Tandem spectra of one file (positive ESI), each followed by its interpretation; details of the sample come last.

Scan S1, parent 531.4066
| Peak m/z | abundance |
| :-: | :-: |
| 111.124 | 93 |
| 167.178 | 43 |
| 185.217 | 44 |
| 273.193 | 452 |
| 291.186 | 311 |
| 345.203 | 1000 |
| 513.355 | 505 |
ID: Best ion formula, uncertain: C30H59O5S+. This scan alone may not settle the call. Some main peaks are unassigned, so the spectrum may be mixed. Observed at 16.7 min.

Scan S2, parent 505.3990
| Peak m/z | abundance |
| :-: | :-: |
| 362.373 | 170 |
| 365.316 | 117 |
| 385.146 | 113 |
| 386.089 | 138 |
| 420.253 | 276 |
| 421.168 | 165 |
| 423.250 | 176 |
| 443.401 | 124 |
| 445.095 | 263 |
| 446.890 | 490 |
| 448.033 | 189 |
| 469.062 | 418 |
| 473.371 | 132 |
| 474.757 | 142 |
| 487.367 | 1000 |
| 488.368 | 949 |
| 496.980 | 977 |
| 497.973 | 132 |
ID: Best ion formula, uncertain: C30H53N2O4+. Observed at 16.7 min.

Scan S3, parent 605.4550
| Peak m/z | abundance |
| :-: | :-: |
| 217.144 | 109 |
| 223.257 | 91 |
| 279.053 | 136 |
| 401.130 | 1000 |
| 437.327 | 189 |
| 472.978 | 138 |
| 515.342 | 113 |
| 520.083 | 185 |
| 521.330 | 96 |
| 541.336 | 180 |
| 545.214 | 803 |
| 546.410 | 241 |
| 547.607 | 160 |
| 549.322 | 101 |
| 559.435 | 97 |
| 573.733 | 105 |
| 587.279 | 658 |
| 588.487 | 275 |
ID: Best ion formula, uncertain: C40H61O4+. This scan alone may not settle the call. Observed at 16.8 min.

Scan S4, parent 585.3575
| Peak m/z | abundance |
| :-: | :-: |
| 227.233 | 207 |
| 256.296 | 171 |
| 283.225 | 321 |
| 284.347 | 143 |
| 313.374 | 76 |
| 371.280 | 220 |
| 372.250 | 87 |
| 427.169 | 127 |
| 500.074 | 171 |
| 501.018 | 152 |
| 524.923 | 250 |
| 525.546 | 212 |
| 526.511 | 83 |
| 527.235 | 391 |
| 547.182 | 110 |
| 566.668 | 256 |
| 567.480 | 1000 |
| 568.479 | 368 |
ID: Best ion formula, uncertain: C30H58KO6S+. This ion alone may not settle the call. Observed at 16.9 min.

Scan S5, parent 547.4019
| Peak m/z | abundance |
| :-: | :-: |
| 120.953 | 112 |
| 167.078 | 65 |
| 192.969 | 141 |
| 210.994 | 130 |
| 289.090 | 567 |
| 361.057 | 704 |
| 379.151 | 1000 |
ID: Best ion formula, uncertain: C30H59O6S+. This scan alone may not settle the call. Some main peaks are unassigned, so the spectrum may be mixed. Observed at 17.0 min.

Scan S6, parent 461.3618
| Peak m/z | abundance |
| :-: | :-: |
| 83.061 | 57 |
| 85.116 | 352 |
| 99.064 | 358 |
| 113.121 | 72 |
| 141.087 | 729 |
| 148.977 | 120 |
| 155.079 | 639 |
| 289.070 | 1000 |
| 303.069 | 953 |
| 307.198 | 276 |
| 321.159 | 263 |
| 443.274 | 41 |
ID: Best ion formula, uncertain: C29H49O4+. This scan alone may not settle the call. Some main peaks are unassigned, so the spectrum may be mixed. Observed at 17.0 min.

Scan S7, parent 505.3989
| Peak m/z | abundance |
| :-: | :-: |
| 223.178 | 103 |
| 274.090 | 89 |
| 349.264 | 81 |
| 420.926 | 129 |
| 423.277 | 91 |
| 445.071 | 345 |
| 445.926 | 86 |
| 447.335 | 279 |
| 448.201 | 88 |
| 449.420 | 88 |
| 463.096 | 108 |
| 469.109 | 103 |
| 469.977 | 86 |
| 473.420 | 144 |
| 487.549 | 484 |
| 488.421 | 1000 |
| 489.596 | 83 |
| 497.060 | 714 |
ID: Best ion formula, uncertain: C30H53N2O4+. This scan alone may not settle the call. Some main peaks are unassigned, so the spectrum may be mixed. Observed at 17.2 min.

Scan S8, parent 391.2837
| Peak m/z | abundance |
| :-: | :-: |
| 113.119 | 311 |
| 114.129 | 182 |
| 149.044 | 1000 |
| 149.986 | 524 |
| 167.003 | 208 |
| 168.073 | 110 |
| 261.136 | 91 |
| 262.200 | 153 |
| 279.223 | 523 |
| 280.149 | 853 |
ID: Best ion formula, uncertain: C24H39O4+. This scan alone may not settle the call. Some main peaks are unassigned, so the spectrum may be mixed. Observed at 17.8 min.

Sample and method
Mass spectrometer: LTQ Velos ETD
Study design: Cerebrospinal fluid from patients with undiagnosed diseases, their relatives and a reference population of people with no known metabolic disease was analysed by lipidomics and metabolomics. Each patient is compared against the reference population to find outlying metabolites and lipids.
Run type: pooled QC
Method: LC-MS/MS lipidomics, positive mode
Title: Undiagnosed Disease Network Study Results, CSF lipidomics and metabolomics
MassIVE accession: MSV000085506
